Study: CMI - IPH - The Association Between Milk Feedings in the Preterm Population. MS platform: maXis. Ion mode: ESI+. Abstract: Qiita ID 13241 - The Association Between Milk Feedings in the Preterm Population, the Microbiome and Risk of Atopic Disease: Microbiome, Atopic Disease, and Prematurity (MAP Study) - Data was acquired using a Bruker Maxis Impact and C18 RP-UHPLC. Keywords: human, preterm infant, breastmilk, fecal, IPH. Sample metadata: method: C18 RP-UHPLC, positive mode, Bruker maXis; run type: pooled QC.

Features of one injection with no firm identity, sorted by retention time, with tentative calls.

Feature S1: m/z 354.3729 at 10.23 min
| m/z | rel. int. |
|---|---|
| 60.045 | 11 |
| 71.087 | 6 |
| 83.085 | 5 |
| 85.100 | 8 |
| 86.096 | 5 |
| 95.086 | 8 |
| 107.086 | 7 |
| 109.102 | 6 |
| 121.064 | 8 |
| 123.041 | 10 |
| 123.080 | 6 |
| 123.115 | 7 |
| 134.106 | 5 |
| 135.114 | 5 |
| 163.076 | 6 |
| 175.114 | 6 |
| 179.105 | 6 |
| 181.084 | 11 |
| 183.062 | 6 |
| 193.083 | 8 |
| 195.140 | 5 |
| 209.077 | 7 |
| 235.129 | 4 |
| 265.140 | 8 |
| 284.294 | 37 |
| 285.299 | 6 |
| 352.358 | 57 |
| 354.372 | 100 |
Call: Tentative composition C23H48NO+.

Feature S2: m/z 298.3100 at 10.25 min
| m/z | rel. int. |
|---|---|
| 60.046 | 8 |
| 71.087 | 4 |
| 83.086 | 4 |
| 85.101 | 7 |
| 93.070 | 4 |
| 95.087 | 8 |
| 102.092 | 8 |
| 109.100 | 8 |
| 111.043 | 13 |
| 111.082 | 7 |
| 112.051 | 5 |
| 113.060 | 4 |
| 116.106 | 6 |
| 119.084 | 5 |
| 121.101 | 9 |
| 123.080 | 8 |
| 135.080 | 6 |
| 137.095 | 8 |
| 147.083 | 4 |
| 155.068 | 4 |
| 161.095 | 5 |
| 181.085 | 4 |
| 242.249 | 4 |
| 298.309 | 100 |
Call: Tentative composition C19H40NO+. This scan alone may not settle the call.

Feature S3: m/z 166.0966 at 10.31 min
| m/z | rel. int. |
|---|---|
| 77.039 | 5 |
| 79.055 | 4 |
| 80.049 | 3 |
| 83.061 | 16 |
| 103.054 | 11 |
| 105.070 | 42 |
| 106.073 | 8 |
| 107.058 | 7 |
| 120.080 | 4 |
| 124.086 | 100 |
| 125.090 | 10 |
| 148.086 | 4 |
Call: Tentative composition C8H12N3O+. Confidence 0.63.

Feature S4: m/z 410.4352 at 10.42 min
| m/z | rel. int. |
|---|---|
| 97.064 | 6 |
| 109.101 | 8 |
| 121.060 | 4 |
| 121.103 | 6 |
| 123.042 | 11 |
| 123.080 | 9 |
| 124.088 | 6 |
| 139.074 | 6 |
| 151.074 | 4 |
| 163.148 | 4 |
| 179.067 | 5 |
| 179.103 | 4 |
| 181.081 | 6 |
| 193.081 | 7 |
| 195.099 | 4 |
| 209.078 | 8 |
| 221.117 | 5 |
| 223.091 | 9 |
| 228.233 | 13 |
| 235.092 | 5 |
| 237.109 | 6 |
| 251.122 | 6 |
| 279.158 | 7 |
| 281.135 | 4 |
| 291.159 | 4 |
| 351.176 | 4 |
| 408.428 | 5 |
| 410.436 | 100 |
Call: Main product ions: 228.233 C14H30NO+, 109.101 C8H13+, 97.064 C6H9O+. Tentative composition C27H56NO+.

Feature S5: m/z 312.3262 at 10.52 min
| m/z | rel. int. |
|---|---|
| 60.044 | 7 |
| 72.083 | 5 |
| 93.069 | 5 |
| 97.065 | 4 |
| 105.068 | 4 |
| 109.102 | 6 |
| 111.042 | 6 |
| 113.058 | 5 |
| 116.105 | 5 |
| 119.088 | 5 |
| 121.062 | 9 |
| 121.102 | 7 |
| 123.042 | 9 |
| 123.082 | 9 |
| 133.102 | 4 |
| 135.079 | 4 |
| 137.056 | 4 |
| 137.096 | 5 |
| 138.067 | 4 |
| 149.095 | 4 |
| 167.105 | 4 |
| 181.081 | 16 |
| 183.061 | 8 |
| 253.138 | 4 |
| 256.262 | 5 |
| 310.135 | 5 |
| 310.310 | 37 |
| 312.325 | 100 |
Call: Tentative composition C20H42NO+. This scan alone may not settle the call.

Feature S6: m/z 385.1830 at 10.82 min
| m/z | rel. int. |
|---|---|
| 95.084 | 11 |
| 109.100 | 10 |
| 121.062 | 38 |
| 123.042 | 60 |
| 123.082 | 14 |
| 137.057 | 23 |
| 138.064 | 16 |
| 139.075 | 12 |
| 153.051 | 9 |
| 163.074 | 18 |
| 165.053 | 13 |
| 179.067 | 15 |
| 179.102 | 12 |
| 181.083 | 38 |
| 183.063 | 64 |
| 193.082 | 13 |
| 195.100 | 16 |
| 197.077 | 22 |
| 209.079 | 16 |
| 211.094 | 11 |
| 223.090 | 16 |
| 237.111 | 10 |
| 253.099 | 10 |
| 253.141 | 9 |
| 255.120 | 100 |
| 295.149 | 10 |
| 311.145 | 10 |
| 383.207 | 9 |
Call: Tentative composition C17H30NaO8+. Confidence 0.60.

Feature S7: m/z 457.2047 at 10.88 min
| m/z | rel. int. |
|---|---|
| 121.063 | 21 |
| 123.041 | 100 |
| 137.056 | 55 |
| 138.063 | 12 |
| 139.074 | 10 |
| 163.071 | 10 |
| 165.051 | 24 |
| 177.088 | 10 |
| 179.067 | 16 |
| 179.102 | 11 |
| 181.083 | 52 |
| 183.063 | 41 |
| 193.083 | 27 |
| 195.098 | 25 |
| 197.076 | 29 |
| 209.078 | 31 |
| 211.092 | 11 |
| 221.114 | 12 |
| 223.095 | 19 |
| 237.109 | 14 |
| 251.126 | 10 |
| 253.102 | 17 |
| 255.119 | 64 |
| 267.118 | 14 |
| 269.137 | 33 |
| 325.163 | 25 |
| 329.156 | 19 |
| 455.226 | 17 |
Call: Tentative composition C20H34NaO10+. The call may need more than this one scan. Confidence 0.67.

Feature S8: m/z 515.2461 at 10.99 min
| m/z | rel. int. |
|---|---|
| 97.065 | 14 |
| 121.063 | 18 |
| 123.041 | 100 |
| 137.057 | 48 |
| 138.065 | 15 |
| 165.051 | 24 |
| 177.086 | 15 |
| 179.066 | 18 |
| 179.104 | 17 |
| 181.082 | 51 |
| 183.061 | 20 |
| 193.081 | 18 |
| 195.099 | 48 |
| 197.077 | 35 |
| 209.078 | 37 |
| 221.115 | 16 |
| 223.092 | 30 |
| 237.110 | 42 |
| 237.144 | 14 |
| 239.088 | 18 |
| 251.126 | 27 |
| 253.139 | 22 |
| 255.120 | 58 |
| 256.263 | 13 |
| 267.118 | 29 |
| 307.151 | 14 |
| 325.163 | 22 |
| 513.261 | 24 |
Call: Tentative composition C21H35N6O9+. The call may need more than this one scan. Confidence 0.76.

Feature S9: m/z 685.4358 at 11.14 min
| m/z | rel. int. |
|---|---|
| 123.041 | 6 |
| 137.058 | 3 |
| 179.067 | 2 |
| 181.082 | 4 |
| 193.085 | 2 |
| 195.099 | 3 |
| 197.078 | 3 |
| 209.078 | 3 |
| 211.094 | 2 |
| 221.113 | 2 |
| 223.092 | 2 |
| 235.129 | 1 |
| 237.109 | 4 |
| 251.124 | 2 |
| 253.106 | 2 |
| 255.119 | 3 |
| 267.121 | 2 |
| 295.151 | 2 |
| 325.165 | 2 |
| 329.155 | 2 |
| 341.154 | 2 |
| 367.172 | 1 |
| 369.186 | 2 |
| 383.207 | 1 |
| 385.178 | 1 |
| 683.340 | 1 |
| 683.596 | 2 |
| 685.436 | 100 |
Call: Composition C42H63NaO4P+; not identified further. Another ion of the same compound would help confirm this.

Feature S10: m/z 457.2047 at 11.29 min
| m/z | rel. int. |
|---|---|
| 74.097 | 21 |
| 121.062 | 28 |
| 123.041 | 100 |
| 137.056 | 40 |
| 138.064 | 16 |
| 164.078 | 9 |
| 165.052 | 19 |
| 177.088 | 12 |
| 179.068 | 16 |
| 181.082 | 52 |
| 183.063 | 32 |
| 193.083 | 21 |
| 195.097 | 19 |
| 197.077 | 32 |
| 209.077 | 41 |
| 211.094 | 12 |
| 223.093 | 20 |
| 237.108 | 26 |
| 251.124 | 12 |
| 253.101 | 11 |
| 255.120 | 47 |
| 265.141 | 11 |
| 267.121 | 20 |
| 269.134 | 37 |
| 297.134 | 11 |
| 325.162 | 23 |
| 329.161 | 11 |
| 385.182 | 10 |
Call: Tentative composition C20H34NaO10+. The call may need more than this one scan. Confidence 0.65.

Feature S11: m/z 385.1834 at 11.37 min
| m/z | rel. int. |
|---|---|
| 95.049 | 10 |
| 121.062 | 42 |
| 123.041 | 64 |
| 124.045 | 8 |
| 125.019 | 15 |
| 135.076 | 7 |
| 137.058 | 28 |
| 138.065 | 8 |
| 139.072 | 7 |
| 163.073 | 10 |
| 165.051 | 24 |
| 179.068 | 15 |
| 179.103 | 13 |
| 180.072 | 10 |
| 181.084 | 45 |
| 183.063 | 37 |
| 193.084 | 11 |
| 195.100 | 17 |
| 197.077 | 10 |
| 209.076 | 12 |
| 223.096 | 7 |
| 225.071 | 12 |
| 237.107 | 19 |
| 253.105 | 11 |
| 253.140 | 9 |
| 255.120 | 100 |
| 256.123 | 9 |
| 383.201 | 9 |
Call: Tentative composition C17H30NaO8+. Confidence 0.60.

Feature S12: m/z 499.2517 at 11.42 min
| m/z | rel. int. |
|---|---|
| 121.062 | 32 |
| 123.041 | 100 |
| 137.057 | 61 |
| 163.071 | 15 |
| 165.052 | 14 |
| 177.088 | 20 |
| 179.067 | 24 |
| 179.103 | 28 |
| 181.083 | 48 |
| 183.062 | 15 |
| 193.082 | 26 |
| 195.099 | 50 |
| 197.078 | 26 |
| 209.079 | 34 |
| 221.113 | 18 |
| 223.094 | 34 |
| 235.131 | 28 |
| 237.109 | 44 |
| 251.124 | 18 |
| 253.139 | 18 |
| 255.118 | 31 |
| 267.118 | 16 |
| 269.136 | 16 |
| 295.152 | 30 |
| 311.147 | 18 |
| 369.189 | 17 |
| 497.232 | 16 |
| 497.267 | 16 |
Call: Candidate ion formulas, none certain: C23H40NaO10+ (100% of fragment height).

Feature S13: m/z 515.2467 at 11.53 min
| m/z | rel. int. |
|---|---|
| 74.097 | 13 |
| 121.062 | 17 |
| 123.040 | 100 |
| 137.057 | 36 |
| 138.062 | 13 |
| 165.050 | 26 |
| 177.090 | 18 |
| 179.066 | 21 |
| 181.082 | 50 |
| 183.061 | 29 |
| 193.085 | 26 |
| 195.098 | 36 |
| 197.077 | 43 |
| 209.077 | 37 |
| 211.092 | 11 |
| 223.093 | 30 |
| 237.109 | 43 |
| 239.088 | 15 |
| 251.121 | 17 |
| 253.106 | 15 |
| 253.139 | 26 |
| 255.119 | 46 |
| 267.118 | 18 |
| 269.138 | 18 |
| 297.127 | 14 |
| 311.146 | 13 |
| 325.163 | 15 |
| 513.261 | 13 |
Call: Tentative composition C21H35N6O9+. The call may need more than this one scan. Confidence 0.73.

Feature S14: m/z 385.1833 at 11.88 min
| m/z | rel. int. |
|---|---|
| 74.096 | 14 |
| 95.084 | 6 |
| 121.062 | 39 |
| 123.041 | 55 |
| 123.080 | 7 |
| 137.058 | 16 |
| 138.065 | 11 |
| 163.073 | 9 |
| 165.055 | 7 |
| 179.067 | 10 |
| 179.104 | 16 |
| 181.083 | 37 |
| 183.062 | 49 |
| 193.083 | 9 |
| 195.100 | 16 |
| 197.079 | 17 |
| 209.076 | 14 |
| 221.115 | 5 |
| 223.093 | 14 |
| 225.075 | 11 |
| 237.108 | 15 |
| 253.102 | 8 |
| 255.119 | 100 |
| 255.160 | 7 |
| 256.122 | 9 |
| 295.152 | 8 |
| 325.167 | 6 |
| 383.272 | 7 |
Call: Peaks explained: 255.119 C11H20NaO5+, 183.062 C7H12NaO4+, 121.062 C6H10NaO+. Tentative composition C17H30NaO8+. Confidence 0.60.

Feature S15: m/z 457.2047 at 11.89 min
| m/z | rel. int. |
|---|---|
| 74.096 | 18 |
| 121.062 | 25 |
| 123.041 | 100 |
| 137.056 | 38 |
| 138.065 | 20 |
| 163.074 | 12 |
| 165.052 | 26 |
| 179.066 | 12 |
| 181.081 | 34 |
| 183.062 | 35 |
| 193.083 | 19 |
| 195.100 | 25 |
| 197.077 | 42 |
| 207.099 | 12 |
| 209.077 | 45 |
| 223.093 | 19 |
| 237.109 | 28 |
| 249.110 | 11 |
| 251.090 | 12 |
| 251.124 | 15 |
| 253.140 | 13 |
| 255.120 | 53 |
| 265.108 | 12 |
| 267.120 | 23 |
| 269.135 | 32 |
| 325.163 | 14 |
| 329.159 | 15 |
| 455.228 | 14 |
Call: Likely formula C20H34O10 ([M+Na]+, ion C20H34NaO10+). This scan alone may not settle the call. Confidence 0.78.

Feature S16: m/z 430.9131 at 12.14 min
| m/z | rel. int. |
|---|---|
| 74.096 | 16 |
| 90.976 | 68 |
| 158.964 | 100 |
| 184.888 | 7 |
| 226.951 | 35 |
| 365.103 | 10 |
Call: Likely inorganic or metal-containing ion. Confidence 0.80.

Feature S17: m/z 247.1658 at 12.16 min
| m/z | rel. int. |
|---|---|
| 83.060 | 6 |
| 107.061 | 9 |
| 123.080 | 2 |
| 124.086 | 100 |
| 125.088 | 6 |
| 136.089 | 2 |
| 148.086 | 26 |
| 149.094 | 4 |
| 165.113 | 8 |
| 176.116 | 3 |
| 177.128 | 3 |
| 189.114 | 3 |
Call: Tentative composition C12H19N6+. Confidence 0.74.

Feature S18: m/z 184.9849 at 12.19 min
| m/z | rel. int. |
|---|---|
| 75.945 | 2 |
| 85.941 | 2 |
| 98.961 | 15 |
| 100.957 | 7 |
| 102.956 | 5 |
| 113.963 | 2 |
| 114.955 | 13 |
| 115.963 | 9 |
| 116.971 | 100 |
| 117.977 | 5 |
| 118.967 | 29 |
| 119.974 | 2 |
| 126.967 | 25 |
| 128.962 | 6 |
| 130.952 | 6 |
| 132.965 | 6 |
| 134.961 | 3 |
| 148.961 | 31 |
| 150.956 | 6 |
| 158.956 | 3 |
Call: Likely inorganic or metal-containing ion. Confidence 0.80.
